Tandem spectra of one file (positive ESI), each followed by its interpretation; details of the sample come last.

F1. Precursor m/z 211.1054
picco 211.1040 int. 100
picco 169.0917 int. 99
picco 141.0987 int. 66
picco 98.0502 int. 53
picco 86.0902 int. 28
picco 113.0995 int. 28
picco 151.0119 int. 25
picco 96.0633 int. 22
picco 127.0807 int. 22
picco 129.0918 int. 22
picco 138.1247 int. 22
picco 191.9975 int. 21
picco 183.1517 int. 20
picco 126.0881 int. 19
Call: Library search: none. No confident formula. Retention 0.7 min.

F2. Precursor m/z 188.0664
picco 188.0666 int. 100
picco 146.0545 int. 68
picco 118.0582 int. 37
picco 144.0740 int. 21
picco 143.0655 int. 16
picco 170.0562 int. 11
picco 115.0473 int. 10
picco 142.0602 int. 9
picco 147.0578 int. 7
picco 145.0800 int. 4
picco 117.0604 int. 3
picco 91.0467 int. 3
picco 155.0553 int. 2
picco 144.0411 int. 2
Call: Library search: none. No confident formula. Mass differences fit H2O to 170.0562, C2H2O to 146.0545, CH2O2 to 142.0602. Retention 0.8 min.

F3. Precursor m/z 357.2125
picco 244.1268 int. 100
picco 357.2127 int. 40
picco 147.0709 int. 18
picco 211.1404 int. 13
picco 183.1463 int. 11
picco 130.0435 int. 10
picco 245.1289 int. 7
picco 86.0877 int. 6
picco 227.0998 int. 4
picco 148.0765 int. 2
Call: [M+H]+ of C16H28N4O5; a weak lead is Ile-Pro-Gln, CCC(C)C(N)C(=O)N1CCCC1C(=O)NC(CCC(N)=O)C(=O)O or something close to it. Confidence 0.52. Retention 0.6 min.
Chance of each structure for C16H28N4O5 [M+H]+: Ile-Pro-Gln, CCC(C)C(N)C(=O)N1CCCC1C(=O)NC(CCC(N)=O)C(=O)O 0.26; Leu-Pro-Gln, CC(C)CC(N)C(=O)N1CCCC1C(=O)NC(CCC(N)=O)C(=O)O 0.15; something else 0.59
Peaks: 211.1404 = C6H19N4O4+ (C10H10O lost); 244.1268 = C10H18N3O4+ (C6H11NO lost); 357.2127 = C16H29N4O5+ precursor

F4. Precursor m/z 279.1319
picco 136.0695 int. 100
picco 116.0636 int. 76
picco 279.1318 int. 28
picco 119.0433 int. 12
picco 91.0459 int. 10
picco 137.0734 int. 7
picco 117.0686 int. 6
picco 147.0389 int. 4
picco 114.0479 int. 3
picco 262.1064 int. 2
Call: Best ion formula, uncertain: C14H19N2O4+. A better scan would help confirm this. Some main peaks are unassigned, so the spectrum may be mixed. Retention 0.6 min.

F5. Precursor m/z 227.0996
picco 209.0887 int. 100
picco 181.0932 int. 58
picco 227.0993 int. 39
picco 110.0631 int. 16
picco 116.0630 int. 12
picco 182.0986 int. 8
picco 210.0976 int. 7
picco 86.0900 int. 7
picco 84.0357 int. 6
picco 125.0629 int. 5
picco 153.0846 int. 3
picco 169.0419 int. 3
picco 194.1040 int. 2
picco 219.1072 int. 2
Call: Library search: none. No confident formula. Mass differences fit H2O to 209.0887, CH2O2 to 181.0932. Retention 0.6 min.

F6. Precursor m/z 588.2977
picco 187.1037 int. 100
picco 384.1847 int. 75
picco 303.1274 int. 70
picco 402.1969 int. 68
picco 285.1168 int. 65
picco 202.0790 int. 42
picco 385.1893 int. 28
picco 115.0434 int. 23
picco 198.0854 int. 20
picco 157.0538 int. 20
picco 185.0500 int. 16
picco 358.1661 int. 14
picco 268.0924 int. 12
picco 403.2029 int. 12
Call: Likely formula C24H41N7O10 ([M+H]+, ion C24H42N7O10+). Likely class: Carboxylic acids and derivatives. Confidence 0.91. Retention 0.8 min.
Peaks: 358.1661 = C9H24N7O8+; 402.1969 = C16H28N5O7+ (C8H14N2O3 lost)

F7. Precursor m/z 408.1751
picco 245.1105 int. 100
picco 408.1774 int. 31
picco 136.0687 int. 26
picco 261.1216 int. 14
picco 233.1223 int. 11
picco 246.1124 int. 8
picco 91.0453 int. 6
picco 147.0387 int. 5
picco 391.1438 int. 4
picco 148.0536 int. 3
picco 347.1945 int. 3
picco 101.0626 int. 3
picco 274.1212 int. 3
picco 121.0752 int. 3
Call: Best ion formula, uncertain: C19H26N3O7+. A better scan would help confirm this. Some main peaks are unassigned, so the spectrum may be mixed. Retention 0.7 min.

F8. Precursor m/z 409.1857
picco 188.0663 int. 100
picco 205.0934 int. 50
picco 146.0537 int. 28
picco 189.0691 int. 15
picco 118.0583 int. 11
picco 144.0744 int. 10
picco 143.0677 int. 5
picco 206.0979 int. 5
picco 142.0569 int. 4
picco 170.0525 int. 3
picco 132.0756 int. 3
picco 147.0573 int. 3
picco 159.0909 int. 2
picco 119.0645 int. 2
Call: Ion formula C22H25N4O4+; adduct and structure open. A better scan would help confirm this. Confidence 0.98. Retention 0.8 min.
Peaks: 188.0663 = C6H10N3O4+; 205.0934 = C6H13N4O4+

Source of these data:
Study organism: Homo sapiens
MS platform: maXis
Preparation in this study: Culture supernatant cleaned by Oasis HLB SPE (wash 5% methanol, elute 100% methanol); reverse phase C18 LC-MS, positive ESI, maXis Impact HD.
Material: culture supernatant
Medium: tryptic soy broth
Strain: Escherichia coli 83972 (Serotype ON:KN)
Setting: aerobic
Method: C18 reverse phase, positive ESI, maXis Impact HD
Extract: SPE, 100% methanol elution
Title: HMP cultures full set
